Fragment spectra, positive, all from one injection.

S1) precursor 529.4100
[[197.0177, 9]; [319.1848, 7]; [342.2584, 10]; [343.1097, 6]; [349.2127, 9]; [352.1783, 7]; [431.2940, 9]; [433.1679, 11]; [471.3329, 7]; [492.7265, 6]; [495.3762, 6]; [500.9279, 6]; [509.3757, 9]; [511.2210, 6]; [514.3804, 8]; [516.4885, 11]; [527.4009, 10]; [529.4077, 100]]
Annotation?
Best ion formula, uncertain: C28H58NaO7+. Another ion of the same compound would help confirm this. It comes off at 470 s.

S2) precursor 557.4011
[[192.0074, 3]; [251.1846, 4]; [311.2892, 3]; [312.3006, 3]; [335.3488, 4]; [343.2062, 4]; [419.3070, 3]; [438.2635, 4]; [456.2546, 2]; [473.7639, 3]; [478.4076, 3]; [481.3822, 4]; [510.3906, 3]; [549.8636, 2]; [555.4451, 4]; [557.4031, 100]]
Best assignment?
Composition C29H58NaO8+; not identified further. Another ion of the same compound would help confirm this. It comes off at 473 s.

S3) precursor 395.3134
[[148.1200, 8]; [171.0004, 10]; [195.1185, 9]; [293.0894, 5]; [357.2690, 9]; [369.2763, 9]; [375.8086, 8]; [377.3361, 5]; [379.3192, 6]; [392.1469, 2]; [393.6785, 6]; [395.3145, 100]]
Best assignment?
Best ion formula, uncertain: C24H43O4+. A better scan would help confirm this. It comes off at 485 s.

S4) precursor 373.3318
[[94.0607, 12]; [141.0567, 14]; [151.1031, 16]; [284.8092, 8]; [297.2792, 100] [C19H37O2+ (loss of C3H8O2)]; [297.3246, 12]; [298.2776, 8]; [300.2435, 4]; [300.3491, 3]; [330.0239, 7]; [332.0821, 7]; [352.0695, 9]]
Which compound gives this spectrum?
Best ion formula, uncertain: C22H45O4+. A better scan would help confirm this. It comes off at 486 s.

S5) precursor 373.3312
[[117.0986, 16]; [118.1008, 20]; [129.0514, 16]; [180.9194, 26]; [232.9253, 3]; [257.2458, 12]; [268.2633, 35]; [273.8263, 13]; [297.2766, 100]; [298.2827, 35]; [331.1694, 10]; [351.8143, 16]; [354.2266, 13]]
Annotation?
Best ion formula, uncertain: C22H45O4+. A better scan would help confirm this. It comes off at 488 s.

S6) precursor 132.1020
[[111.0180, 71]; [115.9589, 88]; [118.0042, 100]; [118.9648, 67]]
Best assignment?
Composition C6H14NO2+; not identified further. Much of the strong signal is not assigned to this ion. It comes off at 492 s.

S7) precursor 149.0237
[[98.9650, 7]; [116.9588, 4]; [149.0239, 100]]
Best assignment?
Best ion formula, uncertain: C8H5O3+. A better scan would help confirm this. It comes off at 502 s.

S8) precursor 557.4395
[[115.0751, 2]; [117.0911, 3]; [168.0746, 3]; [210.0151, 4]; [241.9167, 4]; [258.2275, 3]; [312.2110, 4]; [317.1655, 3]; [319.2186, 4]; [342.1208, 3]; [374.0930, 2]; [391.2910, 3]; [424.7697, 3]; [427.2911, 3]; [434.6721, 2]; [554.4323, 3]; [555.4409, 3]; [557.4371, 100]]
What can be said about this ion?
Best ion formula, uncertain: C30H62NaO7+. Another ion of the same compound would help confirm this. It comes off at 506 s.

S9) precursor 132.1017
[[86.0977, 37] [C5H12N+ (loss of CH2O2)]; [111.0217, 18]; [132.1031, 100] [precursor]]
What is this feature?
Likely Leucine, CC(C)CC(N)C(=O)O or a close isomer (C6H13NO2, [M+H]+). Likely class: Carboxylic acids and derivatives. It comes off at 509 s.
Ranked candidates for C6H13NO2 [M+H]+: Leucine, CC(C)CC(N)C(=O)O 70%; Isoleucine, CCC(C)C(N)C(=O)O 5%; something else 25%

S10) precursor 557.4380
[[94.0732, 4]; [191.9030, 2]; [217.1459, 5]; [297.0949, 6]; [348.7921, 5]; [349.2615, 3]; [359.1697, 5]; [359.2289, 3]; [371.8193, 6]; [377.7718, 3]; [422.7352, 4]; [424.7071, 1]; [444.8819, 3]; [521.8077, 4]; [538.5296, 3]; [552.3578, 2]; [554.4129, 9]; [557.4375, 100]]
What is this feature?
Composition C30H62NaO7+; not identified further. Another ion of the same compound would help confirm this. It comes off at 512 s.

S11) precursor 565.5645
[[139.0687, 8]; [146.1173, 19] [C7H16NO2+]; [282.2792, 96] [C18H36NO+]; [283.2802, 8]; [286.8249, 9]; [300.3049, 16]; [309.3240, 18] [C20H41N2+]; [310.3133, 86] [C20H40NO+]; [311.3156, 23]; [327.3398, 19] [C20H43N2O+]; [328.3386, 14]; [385.2436, 8]; [486.3633, 8]; [508.3833, 9]; [532.4191, 8]; [563.4645, 9]; [563.5802, 12]; [565.5682, 100] [precursor]]
Best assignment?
Likely N-[2-(hexadecanoylamino)ethyl]octadecanamide, CCCCCCCCCCCCCCCCCC(=O)NCCNC(=O)CCCCCCCCCCCCCCC or a close isomer (C36H72N2O2, [M+H]+). Likely class: Fatty Acyls. It comes off at 513 s.
Ranked candidates for C36H72N2O2 [M+H]+: N-[2-(hexadecanoylamino)ethyl]octadecanamide, CCCCCCCCCCCCCCCCCC(=O)NCCNC(=O)CCCCCCCCCCCCCCC 73%; something else 27%

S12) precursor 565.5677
[[158.9689, 5]; [282.2788, 80] [C18H36NO+]; [283.2781, 11]; [299.3100, 15]; [300.3007, 5]; [300.3583, 8]; [301.0442, 5]; [309.3278, 29] [C20H41N2+]; [310.3115, 76] [C20H40NO+]; [319.8346, 6]; [320.7927, 4]; [327.3335, 14] [C20H43N2O+]; [334.9504, 4]; [394.2926, 5]; [476.9493, 7]; [562.9719, 10]; [563.3872, 6]; [565.5687, 100] [precursor]]
Annotation?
Likely N-[2-(hexadecanoylamino)ethyl]octadecanamide, CCCCCCCCCCCCCCCCCC(=O)NCCNC(=O)CCCCCCCCCCCCCCC or a close isomer (C36H72N2O2, [M+H]+). A better scan would help confirm this. It comes off at 515 s.
Ranked candidates for C36H72N2O2 [M+H]+: N-[2-(hexadecanoylamino)ethyl]octadecanamide, CCCCCCCCCCCCCCCCCC(=O)NCCNC(=O)CCCCCCCCCCCCCCC 74%; something else 26%

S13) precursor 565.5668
[[118.0960, 4]; [169.0102, 5]; [197.1162, 4]; [281.3006, 27]; [282.2781, 69] [C18H36NO+]; [283.2854, 16]; [284.8126, 6]; [299.3038, 17] [C18H39N2O+]; [300.3082, 9]; [309.3282, 22] [C20H41N2+]; [310.3085, 47] [C20H40NO+]; [311.3103, 24]; [327.3383, 20] [C20H43N2O+]; [365.2830, 5]; [398.1466, 5]; [501.8834, 5]; [549.4908, 7]; [565.5673, 100] [precursor]]
Identity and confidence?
Likely N-[2-(hexadecanoylamino)ethyl]octadecanamide, CCCCCCCCCCCCCCCCCC(=O)NCCNC(=O)CCCCCCCCCCCCCCC or a close isomer (C36H72N2O2, [M+H]+). Likely class: Fatty Acyls. A better scan would help confirm this. It comes off at 516 s.
Ranked candidates for C36H72N2O2 [M+H]+: N-[2-(hexadecanoylamino)ethyl]octadecanamide, CCCCCCCCCCCCCCCCCC(=O)NCCNC(=O)CCCCCCCCCCCCCCC 74%; something else 26%

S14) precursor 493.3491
[[82.9392, 3]; [142.1709, 7]; [187.0458, 4]; [221.1551, 3] [C14H21O2+]; [231.0708, 3]; [320.9447, 4]; [324.1180, 4]; [327.2514, 12]; [328.2408, 3]; [328.2621, 4]; [329.2715, 5] [C19H37O4+]; [400.8577, 2]; [491.3802, 3]; [493.3517, 100] [precursor]]
What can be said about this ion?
Best ion formula, uncertain: C27H50NaO6+. It comes off at 525 s.

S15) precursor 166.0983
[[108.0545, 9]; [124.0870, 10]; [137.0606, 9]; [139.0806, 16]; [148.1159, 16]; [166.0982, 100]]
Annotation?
Best ion formula, uncertain: C8H12N3O+. A better scan would help confirm this. It comes off at 527 s.

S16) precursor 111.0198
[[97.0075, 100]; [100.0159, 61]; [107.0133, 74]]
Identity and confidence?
Best ion formula, uncertain: C2H8O3P+. A better scan would help confirm this. It comes off at 530 s.

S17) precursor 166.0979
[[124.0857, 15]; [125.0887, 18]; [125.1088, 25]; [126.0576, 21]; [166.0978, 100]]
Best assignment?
Best ion formula, uncertain: C8H12N3O+. A better scan would help confirm this. It comes off at 534 s.

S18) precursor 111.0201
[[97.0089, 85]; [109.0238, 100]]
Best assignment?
Best ion formula, uncertain: C2H8O3P+. A better scan would help confirm this. It comes off at 549 s.

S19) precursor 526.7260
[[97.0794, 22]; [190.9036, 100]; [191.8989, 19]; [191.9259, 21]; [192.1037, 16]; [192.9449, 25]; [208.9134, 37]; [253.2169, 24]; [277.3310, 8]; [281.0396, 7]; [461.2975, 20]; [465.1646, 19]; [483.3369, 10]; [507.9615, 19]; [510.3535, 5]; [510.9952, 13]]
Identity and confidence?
Likely inorganic or metal-containing ion. A better scan would help confirm this. It comes off at 555 s.

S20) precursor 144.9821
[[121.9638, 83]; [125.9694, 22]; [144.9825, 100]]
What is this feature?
Best ion formula, uncertain: C5H2N2NaS+. A better scan would help confirm this. It comes off at 555 s.

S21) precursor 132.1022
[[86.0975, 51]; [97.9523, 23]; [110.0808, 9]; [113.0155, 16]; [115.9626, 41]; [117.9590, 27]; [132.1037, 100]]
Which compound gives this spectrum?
C6H14NO2+; most likely C6H13NO2 as [M+H]+. No structure assigned. It comes off at 557 s.

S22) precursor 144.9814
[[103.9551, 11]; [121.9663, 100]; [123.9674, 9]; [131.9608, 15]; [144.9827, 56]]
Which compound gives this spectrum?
Likely inorganic or metal-containing ion. It comes off at 558 s.

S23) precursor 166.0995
[[107.0645, 27]; [124.0873, 48] [C6H10N3+ (loss of C2H2O)]; [125.0846, 56]; [166.0974, 100] [precursor]]
What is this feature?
C8H12N3O+; most likely C8H11N3O as [M+H]+. No structure assigned. A better scan would help confirm this. It comes off at 566 s.

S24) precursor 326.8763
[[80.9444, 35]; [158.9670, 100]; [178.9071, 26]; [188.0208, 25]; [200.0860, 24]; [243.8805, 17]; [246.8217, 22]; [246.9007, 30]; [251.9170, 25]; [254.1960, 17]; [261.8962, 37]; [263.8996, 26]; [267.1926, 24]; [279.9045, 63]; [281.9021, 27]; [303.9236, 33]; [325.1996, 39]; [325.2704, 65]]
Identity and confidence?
Likely inorganic or metal-containing ion. A better scan would help confirm this. It comes off at 567 s.

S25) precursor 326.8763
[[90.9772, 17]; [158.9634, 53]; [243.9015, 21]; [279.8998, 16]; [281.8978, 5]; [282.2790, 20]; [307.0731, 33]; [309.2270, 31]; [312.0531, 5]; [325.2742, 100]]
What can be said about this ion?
Likely inorganic or metal-containing ion. A better scan would help confirm this. It comes off at 568 s.

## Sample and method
Sample origin: Homo sapiens
Instrument: maXis
Clinical group: healthy
Extract: ethanol-water 1:1
Material: facial skin swab
Method: C18 reverse phase, ESI positive, maXis
Project: Shiseido skin samples
Repository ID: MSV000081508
